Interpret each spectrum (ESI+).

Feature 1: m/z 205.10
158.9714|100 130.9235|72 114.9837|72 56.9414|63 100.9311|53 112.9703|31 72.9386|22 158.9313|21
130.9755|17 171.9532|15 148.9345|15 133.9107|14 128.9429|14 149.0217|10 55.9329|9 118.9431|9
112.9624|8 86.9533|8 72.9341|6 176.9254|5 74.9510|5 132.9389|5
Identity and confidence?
Likely inorganic or metal-containing ion. Estimated probability 0.80. tR 2.5 min.

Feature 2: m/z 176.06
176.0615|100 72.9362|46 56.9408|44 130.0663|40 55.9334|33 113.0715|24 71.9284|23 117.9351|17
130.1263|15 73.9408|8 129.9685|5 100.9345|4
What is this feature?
Likely inorganic or metal-containing ion. A better scan would help confirm this. Estimated probability 0.78. tR 2.6 min.

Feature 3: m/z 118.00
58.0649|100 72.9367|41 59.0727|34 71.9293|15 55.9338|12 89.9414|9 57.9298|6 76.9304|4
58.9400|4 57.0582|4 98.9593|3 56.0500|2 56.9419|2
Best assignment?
Likely inorganic or metal-containing ion. Estimated probability 0.80. tR 2.7 min.

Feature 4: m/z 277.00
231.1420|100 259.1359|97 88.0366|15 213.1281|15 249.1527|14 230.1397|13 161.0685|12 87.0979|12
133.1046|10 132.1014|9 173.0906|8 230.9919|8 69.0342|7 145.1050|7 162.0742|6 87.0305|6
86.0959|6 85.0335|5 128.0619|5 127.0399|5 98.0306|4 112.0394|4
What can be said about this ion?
Likely inorganic or metal-containing ion. A better scan would help confirm this. Estimated probability 0.78. tR 2.7 min.

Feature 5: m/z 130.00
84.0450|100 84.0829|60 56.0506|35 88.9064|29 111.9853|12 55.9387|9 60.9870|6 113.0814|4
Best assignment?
Likely inorganic or metal-containing ion. A better scan would help confirm this. Estimated probability 0.78. tR 2.7 min.

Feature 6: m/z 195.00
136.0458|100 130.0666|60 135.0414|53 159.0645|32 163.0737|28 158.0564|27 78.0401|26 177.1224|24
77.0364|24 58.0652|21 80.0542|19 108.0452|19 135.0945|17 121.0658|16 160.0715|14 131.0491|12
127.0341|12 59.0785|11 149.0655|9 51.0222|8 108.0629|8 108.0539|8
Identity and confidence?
Likely inorganic or metal-containing ion. A better scan would help confirm this. Estimated probability 0.78. tR 2.7 min.

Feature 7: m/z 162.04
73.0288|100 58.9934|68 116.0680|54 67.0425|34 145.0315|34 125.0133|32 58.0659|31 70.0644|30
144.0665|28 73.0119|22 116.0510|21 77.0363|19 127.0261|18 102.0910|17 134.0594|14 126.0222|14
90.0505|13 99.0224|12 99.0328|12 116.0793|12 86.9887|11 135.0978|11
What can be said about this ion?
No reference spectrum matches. Formula: undetermined. Small ions: 73.0288 C3H5O2+. tR 2.7 min.

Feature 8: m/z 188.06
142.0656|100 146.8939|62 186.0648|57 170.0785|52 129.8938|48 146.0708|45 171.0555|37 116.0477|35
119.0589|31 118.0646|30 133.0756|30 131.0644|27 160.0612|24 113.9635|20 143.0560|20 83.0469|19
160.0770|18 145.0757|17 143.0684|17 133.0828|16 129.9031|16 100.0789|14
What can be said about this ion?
Likely inorganic or metal-containing ion. A better scan would help confirm this. Estimated probability 0.78. The spectrum may be mixed. tR 2.7 min.

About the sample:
Organism: Mus musculus
Mass spectrometer: ABI Sciex 5600 TripleTOF
Sample: treatment: none (chow diet); material: serum; genotype: Ahr heterozygous (Ahr+/-); chromatography: Reversed phase; ACQUITY UPLC BEH C18 (100 x 2.1mm,1.7um)
Title: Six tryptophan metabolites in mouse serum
